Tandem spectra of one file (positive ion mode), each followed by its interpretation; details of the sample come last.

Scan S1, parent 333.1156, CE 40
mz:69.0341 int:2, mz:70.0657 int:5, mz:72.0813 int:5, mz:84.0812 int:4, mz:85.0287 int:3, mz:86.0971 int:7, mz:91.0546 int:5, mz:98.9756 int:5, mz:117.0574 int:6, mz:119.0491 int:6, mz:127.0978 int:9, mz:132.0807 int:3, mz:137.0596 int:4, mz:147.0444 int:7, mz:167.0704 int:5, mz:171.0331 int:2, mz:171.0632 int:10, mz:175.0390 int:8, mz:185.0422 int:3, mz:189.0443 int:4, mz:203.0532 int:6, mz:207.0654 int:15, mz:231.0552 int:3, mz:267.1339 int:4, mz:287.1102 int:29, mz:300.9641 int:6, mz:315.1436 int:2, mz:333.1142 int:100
Neutral losses: CH2O2 to 287.1102, C6H10O5 to 171.0632. By mass alone: 132.0807 C9H10N+, 127.0978 C5H11N4+, 91.0546 C7H7+, 86.0971 C5H12N+, 85.0287 C4H5O2+, 84.0812 C5H10N+, 72.0813 C4H10N+, 70.0657 C4H8N+, 69.0341 C4H5O+. No formula scored well. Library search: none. Retention time: 312 s.

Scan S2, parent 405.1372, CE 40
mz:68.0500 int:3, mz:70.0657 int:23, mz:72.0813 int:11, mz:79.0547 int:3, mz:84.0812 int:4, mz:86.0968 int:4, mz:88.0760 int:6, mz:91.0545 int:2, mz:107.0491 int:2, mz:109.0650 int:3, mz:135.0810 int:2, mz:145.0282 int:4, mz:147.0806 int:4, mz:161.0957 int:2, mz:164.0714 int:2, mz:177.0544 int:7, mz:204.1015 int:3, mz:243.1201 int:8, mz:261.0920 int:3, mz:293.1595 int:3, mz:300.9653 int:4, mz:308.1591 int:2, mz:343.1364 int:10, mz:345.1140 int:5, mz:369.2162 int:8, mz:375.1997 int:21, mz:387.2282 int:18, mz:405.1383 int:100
By mass alone: 135.0810 C9H11O+, 109.0650 C7H9O+, 91.0545 C7H7+, 88.0760 C4H10NO+, 86.0968 C5H12N+, 84.0812 C5H10N+, 79.0547 C6H7+, 72.0813 C4H10N+, 70.0657 C4H8N+, 68.0500 C4H6N+. No formula scored well. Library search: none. The spectrum may be mixed. Retention time: 312 s.

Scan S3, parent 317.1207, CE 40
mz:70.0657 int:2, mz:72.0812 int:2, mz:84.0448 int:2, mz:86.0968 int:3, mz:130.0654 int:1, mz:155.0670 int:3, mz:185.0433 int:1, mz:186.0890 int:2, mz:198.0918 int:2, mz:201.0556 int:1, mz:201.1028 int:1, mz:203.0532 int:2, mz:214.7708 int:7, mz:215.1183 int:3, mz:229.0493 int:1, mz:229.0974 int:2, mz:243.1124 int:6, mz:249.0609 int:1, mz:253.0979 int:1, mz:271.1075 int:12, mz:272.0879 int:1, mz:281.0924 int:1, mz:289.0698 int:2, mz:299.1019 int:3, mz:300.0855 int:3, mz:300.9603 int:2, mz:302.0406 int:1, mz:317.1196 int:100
By mass alone: 130.0654 C9H8N+, 86.0968 C5H12N+, 84.0448 C4H6NO+, 72.0812 C4H10N+, 70.0657 C4H8N+. No formula scored well. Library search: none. Retention time: 312 s.

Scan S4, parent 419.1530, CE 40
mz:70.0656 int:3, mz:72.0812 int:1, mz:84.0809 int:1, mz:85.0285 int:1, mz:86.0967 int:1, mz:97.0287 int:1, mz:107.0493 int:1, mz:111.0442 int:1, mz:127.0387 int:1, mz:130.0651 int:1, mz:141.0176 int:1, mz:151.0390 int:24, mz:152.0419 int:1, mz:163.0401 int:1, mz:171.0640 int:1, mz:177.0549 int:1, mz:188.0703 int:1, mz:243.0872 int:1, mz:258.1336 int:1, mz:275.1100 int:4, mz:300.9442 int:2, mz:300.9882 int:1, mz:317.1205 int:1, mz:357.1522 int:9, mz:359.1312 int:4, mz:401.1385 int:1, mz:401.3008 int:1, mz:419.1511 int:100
Ranked ion formulas (unconfirmed): C20H21F2N4O4+ (81% of fragment height); C20H24FN4O3S+ (85% of fragment height). Top candidate: [M+H]+ of C20H20F2N4O4. Assuming C20H21F2N4O4+: fragment formulas: 359.1312 C18H17F2N4O2+, 357.1522 C19H19F2N4O+, 243.0872 C12H11N4O2+, 188.0703 C11H10NO2+, 177.0549 C10H9O3+, 151.0390 C8H7O3+, 107.0493 C7H7O+, 86.0967 C5H12N+, 85.0285 C4H5O2+, 72.0812 C4H10N+, 70.0656 C4H8N+. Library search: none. Retention time: 312 s.

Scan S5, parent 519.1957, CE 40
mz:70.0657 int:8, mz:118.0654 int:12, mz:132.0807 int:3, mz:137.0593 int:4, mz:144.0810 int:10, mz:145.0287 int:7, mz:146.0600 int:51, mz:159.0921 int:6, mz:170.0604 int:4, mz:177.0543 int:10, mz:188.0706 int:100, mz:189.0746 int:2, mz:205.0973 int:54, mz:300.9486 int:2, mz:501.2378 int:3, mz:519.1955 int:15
By mass alone: 159.0921 C10H11N2+, 144.0810 C10H10N+, 118.0654 C8H8N+, 70.0657 C4H8N+. No formula scored well. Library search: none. Retention time: 313 s.

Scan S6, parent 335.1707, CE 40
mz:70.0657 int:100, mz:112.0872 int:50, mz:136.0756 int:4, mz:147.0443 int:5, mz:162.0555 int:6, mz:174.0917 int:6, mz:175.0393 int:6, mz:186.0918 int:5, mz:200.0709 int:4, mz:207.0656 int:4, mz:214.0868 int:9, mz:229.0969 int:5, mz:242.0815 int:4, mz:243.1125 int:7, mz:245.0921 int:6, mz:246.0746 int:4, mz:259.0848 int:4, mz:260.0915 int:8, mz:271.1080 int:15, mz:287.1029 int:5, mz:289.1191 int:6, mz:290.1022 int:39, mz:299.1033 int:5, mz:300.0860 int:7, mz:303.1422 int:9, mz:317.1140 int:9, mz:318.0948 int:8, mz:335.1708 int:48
By mass alone: 112.0872 C5H10N3+, 70.0657 C4H8N+. Ranked ion formulas (unconfirmed): C16H23N4O4+ (77% of fragment height). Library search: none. Retention time: 313 s.

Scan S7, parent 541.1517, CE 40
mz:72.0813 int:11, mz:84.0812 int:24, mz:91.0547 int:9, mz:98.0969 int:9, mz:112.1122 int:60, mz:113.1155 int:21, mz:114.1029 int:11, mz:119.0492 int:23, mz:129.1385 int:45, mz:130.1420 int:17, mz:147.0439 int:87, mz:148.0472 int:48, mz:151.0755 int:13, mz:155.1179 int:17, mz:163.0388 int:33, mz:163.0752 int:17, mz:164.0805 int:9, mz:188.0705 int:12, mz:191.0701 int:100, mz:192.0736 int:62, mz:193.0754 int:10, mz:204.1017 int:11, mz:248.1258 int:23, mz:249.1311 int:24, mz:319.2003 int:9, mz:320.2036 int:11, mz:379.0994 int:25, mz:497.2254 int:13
By mass alone: 129.1385 C7H17N2+, 114.1029 C5H12N3+, 112.1122 C7H14N+, 98.0969 C6H12N+, 91.0547 C7H7+, 84.0812 C5H10N+, 72.0813 C4H10N+. No formula scored well. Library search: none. The spectrum may be mixed. Retention time: 313 s.

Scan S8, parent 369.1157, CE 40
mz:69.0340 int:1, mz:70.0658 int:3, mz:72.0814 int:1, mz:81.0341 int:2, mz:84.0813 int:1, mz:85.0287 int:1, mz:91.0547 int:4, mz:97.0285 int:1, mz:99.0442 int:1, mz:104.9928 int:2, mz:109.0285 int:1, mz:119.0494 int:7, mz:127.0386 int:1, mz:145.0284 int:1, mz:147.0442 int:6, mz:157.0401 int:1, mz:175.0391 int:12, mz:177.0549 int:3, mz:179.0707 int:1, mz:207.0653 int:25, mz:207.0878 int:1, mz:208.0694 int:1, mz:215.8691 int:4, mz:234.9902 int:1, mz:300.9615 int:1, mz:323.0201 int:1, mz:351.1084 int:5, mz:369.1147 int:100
By mass alone: 91.0547 C7H7+, 81.0341 C5H5O+, 70.0658 C4H8N+, 69.0340 C4H5O+. No formula scored well. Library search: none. Retention time: 314 s.

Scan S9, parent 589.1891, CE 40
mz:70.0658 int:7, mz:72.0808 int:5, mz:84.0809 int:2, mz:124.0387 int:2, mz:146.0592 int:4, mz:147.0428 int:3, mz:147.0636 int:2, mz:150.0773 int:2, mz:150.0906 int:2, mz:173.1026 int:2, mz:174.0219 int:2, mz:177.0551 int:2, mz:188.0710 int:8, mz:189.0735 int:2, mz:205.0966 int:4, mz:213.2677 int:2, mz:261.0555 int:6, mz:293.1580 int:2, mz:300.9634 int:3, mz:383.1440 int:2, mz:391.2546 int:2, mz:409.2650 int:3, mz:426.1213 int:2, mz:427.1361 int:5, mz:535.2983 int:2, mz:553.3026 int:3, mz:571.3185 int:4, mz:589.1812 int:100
Neutral losses: C6H10O5 to 427.1361. By mass alone: 84.0809 C5H10N+, 72.0808 C4H10N+, 70.0658 C4H8N+. No formula scored well. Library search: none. Retention time: 314 s.

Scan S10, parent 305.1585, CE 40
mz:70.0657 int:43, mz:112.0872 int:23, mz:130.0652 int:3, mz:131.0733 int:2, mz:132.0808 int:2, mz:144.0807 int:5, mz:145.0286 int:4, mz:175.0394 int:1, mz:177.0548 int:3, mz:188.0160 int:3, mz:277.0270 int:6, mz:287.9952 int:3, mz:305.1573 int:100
By mass alone: 132.0808 C9H10N+, 112.0872 C5H10N3+, 70.0657 C4H8N+. No formula scored well. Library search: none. Retention time: 314 s.

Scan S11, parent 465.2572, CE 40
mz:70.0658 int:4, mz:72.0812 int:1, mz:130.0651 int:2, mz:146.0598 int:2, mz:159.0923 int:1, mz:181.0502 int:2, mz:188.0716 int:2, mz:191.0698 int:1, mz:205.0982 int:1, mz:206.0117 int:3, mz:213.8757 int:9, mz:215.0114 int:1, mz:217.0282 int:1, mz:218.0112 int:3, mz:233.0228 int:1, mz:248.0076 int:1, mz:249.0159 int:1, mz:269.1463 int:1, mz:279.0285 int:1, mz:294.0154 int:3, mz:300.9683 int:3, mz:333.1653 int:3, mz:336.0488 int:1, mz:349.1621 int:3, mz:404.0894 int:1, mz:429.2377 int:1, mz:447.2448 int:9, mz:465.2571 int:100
Neutral losses: 2 H2O to 429.2377. By mass alone: 159.0923 C10H11N2+, 130.0651 C9H8N+, 72.0812 C4H10N+, 70.0658 C4H8N+. No formula scored well. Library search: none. Retention time: 315 s.

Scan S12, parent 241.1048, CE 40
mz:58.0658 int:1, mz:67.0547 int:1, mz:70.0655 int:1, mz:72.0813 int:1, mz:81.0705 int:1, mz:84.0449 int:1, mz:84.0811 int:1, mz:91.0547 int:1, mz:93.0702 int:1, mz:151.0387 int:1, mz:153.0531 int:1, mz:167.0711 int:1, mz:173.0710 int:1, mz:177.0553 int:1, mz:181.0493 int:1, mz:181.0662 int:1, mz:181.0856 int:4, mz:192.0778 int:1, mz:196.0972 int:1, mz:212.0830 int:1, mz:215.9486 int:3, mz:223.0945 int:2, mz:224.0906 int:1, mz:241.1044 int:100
Neutral losses: H2O to 223.0945. By mass alone: 167.0711 C9H11O3+, 91.0547 C7H7+, 84.0811 C5H10N+, 84.0449 C4H6NO+, 81.0705 C6H9+, 72.0813 C4H10N+, 70.0655 C4H8N+, 67.0547 C5H7+, 58.0658 C3H8N+. No formula scored well. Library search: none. Retention time: 316 s.

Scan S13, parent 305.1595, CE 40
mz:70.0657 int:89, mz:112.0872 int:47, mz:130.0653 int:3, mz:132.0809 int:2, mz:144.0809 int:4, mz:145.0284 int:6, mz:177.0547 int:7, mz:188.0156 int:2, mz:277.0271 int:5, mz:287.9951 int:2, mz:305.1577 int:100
By mass alone: 112.0872 C5H10N3+, 70.0657 C4H8N+. Ranked ion formulas (unconfirmed): C15H21N4O3+ (81% of fragment height). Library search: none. Retention time: 316 s.

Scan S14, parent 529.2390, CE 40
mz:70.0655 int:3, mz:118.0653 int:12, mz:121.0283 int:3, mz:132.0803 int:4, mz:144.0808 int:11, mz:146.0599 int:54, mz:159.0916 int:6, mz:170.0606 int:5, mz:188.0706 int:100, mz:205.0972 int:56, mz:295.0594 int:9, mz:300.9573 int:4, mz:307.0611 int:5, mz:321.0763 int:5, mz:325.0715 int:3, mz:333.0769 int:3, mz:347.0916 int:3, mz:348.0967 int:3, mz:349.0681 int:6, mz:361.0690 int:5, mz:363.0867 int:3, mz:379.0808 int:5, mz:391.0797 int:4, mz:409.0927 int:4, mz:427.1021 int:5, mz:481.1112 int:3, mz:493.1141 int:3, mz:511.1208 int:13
By mass alone: 159.0916 C10H11N2+, 144.0808 C10H10N+, 118.0653 C8H8N+. No formula scored well. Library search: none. Retention time: 316 s.

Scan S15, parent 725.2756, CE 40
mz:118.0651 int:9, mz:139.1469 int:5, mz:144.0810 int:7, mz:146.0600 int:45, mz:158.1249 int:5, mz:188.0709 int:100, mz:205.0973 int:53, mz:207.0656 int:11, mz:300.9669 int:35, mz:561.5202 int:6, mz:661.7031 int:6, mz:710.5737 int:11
Ranked ion formulas (unconfirmed): C33H45N2O16+ (75% of fragment height). Assuming C33H45N2O16+: fragment formulas: 300.9669 C6H5O14+, 207.0656 C11H11O4+, 205.0973 C11H13N2O2+, 188.0709 C11H10NO2+, 146.0600 C9H8NO+, 144.0810 C10H10N+, 118.0651 C8H8N+. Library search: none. Retention time: 316 s.

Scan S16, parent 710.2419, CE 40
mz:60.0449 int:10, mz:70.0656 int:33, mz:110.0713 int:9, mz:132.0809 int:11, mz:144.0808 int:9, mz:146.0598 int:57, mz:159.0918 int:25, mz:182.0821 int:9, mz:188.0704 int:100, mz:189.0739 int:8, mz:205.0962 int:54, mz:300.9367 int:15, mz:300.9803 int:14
By mass alone: 159.0918 C10H11N2+, 144.0808 C10H10N+, 132.0809 C9H10N+, 110.0713 C5H8N3+, 70.0656 C4H8N+, 60.0449 C2H6NO+. No formula scored well. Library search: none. The spectrum may be mixed. Retention time: 316 s.

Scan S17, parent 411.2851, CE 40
mz:55.0549 int:5 (C4H7+), mz:67.0548 int:6 (C5H7+), mz:70.0658 int:33 (C4H8N+), mz:72.0814 int:41 (C4H10N+), mz:79.0548 int:8 (C6H7+), mz:81.0705 int:11 (C6H9+), mz:84.0813 int:7 (C5H10N+), mz:88.0763 int:5 (C4H10NO+), mz:91.0549 int:7 (C7H7+), mz:93.0703 int:7 (C7H9+), mz:98.0605 int:5 (C5H8NO+), mz:105.0699 int:7 (C8H9+), mz:107.0495 int:5 (C7H7O+), mz:107.0858 int:5 (C8H11+), mz:119.0860 int:5 (C9H11+), mz:131.0855 int:5 (C10H11+), mz:145.1012 int:5 (C11H13+), mz:177.0553 int:5 (C10H9O3+), mz:188.0719 int:5 (C11H10NO2+), mz:203.0535 int:5, mz:215.9524 int:16, mz:357.2554 int:6 (C22H33N2O2+), mz:358.2408 int:5, mz:375.2642 int:26 (C22H35N2O3+), mz:383.1127 int:10, mz:393.2748 int:54 (C22H37N2O4+), mz:394.2779 int:6, mz:411.2857 int:100 (C22H39N2O5+ (precursor))
Ion C22H39N2O5+, likely [M+H]+ of C22H38N2O5; structure open. A better scan would help confirm this. The spectrum may be mixed. Retention time: 316 s.

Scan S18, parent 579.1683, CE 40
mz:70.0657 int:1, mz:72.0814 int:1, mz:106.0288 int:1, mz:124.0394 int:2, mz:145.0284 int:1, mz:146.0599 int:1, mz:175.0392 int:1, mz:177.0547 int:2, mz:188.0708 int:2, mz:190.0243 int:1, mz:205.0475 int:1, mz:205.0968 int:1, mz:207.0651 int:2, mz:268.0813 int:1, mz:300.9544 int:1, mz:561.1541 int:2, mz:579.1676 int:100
By mass alone: 72.0814 C4H10N+, 70.0657 C4H8N+. No formula scored well. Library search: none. Retention time: 316 s.

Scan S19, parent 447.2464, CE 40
mz:58.0657 int:2 (C3H8N+), mz:67.0546 int:1 (C5H7+), mz:70.0658 int:17 (C4H8N+), mz:72.0813 int:6 (C4H10N+), mz:81.0704 int:3 (C6H9+), mz:86.0969 int:2 (C5H12N+), mz:88.0758 int:2 (C4H10NO+), mz:91.0545 int:1 (C7H7+), mz:93.0700 int:2 (C7H9+), mz:95.0857 int:2 (C7H11+), mz:105.0702 int:1 (C8H9+), mz:107.0857 int:1 (C8H11+), mz:109.0647 int:1 (C7H9O+), mz:124.0397 int:3 (C6H6NO2+), mz:131.0852 int:1 (C10H11+), mz:261.0547 int:1, mz:268.0801 int:2 (C10H15NNaO6+), mz:271.1151 int:14 (C11H20NaO6+), mz:300.9461 int:1, mz:315.1554 int:2 (C14H23N2O6+), mz:331.1525 int:1 (C17H24NaO5+), mz:375.2635 int:3, mz:385.1455 int:2, mz:393.2745 int:7, mz:411.2849 int:11, mz:429.2342 int:5, mz:429.2948 int:12, mz:447.2452 int:100 (C22H36N2NaO6+ (precursor))
Ion C22H36N2NaO6+, likely [M+Na]+ of C22H36N2O6; structure open. This ion alone may not settle the call. The spectrum may be mixed. Retention time: 318 s.

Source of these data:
Species: Triticum aestivum
Instrument: Thermo Q Exactive HF-X Orbitrap
This injection: strain: Zhoumai 22; method: positive polarity, C18; material: grain; extract: 80% methanol; chromatography: Reversed phase; Thermo Hypersil GOLD C18 (100 x 2.1mm, 1.9um); cultivar: ZM22
Data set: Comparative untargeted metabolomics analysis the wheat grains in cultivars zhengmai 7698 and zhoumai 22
